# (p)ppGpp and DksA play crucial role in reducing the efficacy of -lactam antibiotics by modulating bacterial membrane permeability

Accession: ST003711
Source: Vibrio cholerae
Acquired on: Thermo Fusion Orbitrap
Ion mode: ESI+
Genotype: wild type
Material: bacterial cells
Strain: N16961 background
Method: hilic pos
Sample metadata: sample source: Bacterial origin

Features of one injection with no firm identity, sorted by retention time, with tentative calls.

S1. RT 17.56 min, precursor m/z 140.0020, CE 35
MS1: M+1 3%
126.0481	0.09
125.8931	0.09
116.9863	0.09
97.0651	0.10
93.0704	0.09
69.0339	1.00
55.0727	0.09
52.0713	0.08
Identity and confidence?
No confident match or formula.

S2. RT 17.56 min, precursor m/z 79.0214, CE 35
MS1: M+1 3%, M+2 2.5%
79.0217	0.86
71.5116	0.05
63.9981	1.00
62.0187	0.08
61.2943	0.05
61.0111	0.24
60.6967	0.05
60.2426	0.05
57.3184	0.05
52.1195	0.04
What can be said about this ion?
Tentatively Dimethyl sulfoxide, C[S+](C)[O-] (C2H6OS, [M+H]+). Estimated probability 0.69.
Ranked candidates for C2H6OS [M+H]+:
- Dimethyl sulfoxide, C[S+](C)[O-] (69%)
- not listed (31%)
Peaks:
- 79.0217 = C2H7OS+ (precursor)
- 61.0111 = C2H5S+ (loss of H2O)

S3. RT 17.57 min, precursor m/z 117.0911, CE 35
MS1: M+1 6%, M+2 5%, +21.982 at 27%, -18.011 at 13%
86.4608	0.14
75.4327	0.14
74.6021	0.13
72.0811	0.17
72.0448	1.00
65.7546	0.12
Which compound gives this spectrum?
Likely formula C6H12O2 ([M+H]+, ion C6H13O2+). Some main peaks are unassigned, so the spectrum may be mixed.

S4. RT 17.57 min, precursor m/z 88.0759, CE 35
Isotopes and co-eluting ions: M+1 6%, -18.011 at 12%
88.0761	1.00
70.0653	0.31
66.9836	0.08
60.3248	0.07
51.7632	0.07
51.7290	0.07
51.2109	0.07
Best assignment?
Likely formula C4H9NO ([M+H]+, ion C4H10NO+).

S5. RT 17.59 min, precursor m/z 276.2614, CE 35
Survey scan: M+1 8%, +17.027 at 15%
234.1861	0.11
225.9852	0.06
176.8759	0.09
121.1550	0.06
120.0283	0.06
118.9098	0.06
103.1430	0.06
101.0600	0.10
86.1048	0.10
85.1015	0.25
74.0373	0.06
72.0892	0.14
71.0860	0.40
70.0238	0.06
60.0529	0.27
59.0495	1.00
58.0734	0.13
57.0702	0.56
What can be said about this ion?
Likely formula C16H34O3 ([M+H]+, ion C16H35O3+). The selected precursor is its M+1 isotope peak. Estimated probability 0.92.

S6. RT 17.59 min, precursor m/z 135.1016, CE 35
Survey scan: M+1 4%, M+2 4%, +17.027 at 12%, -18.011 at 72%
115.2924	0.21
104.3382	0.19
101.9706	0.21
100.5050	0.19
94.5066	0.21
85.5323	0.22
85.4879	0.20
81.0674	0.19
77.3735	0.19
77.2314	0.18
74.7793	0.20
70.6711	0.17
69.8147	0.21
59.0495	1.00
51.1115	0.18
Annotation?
Likely formula C6H14O3 ([M+H]+, ion C6H15O3+). Some main peaks are unassigned, so the spectrum may be mixed.

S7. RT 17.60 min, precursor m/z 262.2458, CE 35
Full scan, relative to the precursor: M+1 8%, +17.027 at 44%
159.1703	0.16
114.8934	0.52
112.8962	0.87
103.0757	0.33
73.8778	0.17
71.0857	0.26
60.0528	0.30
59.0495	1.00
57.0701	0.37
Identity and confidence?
Composition C15H33O3+; not identified further. The selected precursor is its M+1 isotope peak.

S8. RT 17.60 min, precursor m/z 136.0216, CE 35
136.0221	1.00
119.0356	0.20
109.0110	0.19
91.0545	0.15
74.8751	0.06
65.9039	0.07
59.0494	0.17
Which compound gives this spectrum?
Composition C7H6NS+; not identified further. The spectrum may be mixed.

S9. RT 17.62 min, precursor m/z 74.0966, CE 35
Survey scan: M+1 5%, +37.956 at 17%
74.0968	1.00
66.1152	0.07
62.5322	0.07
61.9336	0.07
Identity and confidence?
Best ion formula, uncertain: C4H12N+. A better scan would help confirm this.

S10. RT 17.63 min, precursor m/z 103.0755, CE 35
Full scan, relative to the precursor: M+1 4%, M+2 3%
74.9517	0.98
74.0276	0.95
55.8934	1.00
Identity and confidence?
Likely formula C5H10O2 ([M+H]+, ion C5H11O2+). Some main peaks are unassigned, so the spectrum may be mixed.

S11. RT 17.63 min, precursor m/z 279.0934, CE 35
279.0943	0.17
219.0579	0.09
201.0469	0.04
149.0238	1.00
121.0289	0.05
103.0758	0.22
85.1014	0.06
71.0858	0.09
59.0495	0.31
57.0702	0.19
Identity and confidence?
Best ion formula, uncertain: C18H16OP+. Some main peaks are unassigned, so the spectrum may be mixed. The spectrum may be mixed.

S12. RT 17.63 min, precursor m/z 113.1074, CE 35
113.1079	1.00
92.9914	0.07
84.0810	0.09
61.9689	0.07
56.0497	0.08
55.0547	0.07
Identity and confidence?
Likely formula C6H12N2 ([M+H]+, ion C6H13N2+). Estimated probability 0.83. The spectrum may be mixed.
Ranked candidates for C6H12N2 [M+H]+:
- 1,4-Diazabicyclo[2.2.2]octane, C1CN2CCN1CC2 (34%)
- not listed (66%)
Peaks:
- 113.1079 = C6H13N2+ (precursor)
- 84.0810 = C5H10N+ (loss of CH3N)
- 56.0497 = C3H6N+ (loss of C3H7N)
- 55.0547 = C4H7+ (loss of C2H6N2)

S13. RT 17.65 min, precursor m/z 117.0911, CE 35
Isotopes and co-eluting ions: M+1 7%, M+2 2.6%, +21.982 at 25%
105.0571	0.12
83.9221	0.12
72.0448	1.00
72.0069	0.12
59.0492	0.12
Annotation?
Likely formula C6H12O2 ([M+H]+, ion C6H13O2+). Some main peaks are unassigned, so the spectrum may be mixed.

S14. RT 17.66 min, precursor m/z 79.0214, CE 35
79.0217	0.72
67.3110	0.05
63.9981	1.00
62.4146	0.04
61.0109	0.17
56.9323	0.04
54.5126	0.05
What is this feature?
Tentatively Dimethyl sulfoxide, C[S+](C)[O-] or a related isomer (C2H6OS, [M+H]+). Estimated probability 0.53.
Ranked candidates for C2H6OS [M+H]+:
- Dimethyl sulfoxide, C[S+](C)[O-] (43%)
- 2-Mercaptoethanol, OCCS (11%)
- 1-sulfanylethanol, CC(O)S (4%)
- not listed (42%)
Peaks:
- 79.0217 = C2H7OS+ (precursor)
- 61.0109 = C2H5S+ (loss of H2O)

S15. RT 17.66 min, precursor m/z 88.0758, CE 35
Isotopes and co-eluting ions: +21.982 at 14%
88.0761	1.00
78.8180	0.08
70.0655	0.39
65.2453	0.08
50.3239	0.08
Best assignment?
Composition C4H10NO+; not identified further. A better scan would help confirm this. Estimated probability 0.98.
Ranked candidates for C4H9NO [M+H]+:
- 2-(1-Aziridinyl)ethanol, OCCN1CC1 (7%)
- (1-methylaziridin-2-yl)methanol, CN1CC1CO (4%)
- 3-aminobut-3-en-2-ol, C=C(N)C(C)O (4%)
- 2-aminobut-3-en-2-ol, C=CC(C)(N)O (3%)
- 2-(methylamino)prop-2-en-1-ol, C=C(CO)NC (3%)
- not listed (79%)
Peaks:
- 88.0761 = C4H10NO+ (precursor)
- 70.0655 = C4H8N+ (loss of H2O)

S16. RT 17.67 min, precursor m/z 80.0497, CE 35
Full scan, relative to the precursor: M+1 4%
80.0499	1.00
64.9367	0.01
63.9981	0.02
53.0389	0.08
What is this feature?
Best ion formula, uncertain: C5H6N+. Estimated probability 0.83.
Peaks:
- 80.0499 = C5H6N+ (precursor)
- 53.0389 = C4H5+ (loss of HCN)

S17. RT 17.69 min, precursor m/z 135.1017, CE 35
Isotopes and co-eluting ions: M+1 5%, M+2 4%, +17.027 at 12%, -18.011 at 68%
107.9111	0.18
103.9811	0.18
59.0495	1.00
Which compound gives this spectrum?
Likely formula C6H14O3 ([M+H]+, ion C6H15O3+). Estimated probability 0.83.
Ranked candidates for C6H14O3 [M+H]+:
- 1,2,6-Hexanetriol, OCCCCC(O)CO (35%)
- Diglyme, COCCOCCOC (10%)
- poly(propylene glycol) macromolecule, CC(O)COC(C)CO (7%)
- not listed (48%)
Peaks:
- 59.0495 = C3H7O+ (loss of C3H8O2)

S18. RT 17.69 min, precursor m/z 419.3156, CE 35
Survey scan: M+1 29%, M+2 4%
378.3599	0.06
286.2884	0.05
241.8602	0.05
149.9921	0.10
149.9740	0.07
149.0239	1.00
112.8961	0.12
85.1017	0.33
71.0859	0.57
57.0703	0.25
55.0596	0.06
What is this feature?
Ranked ion formulas (unconfirmed): C26H43O4+ (score 0.84, explains 65%). If right, neutral C26H42O4, [M+H]+. Under C26H43O4+: assigned ions: 149.0239 C8H5O3+, 85.1017 C6H13+, 71.0859 C5H11+, 57.0703 C4H9+. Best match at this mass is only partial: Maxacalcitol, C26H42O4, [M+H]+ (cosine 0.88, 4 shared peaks).

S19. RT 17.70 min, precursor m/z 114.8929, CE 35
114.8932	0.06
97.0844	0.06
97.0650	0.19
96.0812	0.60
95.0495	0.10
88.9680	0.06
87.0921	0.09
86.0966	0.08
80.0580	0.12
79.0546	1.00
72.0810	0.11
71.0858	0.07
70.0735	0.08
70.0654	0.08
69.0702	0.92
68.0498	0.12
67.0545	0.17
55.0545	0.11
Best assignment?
No confident match or formula. The spectrum may be mixed.

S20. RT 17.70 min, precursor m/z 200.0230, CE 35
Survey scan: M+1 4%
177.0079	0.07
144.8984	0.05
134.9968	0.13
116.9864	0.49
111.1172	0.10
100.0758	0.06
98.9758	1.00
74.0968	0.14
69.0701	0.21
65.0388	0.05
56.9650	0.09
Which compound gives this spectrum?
Reads as inorganic or metal-containing ion. Estimated probability 0.80.

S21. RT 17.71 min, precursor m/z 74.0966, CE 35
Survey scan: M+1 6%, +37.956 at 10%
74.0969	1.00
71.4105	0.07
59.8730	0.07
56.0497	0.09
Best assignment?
Composition C4H12N+; not identified further. A better scan would help confirm this.

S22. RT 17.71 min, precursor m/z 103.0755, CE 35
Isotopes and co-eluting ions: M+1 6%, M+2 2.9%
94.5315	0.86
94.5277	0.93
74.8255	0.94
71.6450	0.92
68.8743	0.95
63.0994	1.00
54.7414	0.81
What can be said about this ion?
Composition C5H11O2+; not identified further. A better scan would help confirm this. Some main peaks are unassigned, so the spectrum may be mixed.

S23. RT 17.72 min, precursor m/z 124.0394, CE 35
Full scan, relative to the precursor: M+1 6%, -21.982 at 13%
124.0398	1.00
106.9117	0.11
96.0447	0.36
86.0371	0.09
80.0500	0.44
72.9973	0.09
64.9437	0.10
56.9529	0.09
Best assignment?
Tentatively nicotinic acid, O=C(O)c1cccnc1 (C6H5NO2, [M+H]+). Likely class: Pyridines and derivatives. Estimated probability 0.61.
Ranked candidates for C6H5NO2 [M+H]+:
- nicotinic acid, O=C(O)c1cccnc1 (61%)
- Isonicotinic acid, O=C(O)c1ccncc1 (23%)
- 3,4-didehydro-1,2-dihydropyridine-6-carboxylic acid, O=C(O)C1=CC#CCN1 (4%)
- not listed (12%)
Peaks:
- 124.0398 = C6H6NO2+ (precursor)
- 96.0447 = C5H6NO+ (loss of CO)
- 80.0500 = C5H6N+ (loss of CO2)

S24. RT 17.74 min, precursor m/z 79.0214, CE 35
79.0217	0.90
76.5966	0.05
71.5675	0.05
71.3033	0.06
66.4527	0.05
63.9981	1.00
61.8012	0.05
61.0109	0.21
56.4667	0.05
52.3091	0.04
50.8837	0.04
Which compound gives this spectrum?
Tentatively Dimethyl sulfoxide, C[S+](C)[O-] (C2H6OS, [M+H]+). Estimated probability 0.69.
Ranked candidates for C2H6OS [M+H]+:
- Dimethyl sulfoxide, C[S+](C)[O-] (69%)
- not listed (31%)
Peaks:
- 79.0217 = C2H7OS+ (precursor)
- 61.0109 = C2H5S+ (loss of H2O)

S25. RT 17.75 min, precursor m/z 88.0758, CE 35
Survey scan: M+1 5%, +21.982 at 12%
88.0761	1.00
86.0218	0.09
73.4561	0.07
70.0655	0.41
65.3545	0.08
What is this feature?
Likely formula C4H9NO ([M+H]+, ion C4H10NO+). A better scan would help confirm this. Estimated probability 0.79.
Ranked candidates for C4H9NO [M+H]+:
- 2-(1-Aziridinyl)ethanol, OCCN1CC1 (29%)
- 3-aminobut-3-en-2-ol, C=C(N)C(C)O (3%)
- 2-aminobut-3-en-2-ol, C=CC(C)(N)O (3%)
- not listed (65%)
Peaks:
- 88.0761 = C4H10NO+ (precursor)
- 70.0655 = C4H8N+ (loss of H2O)
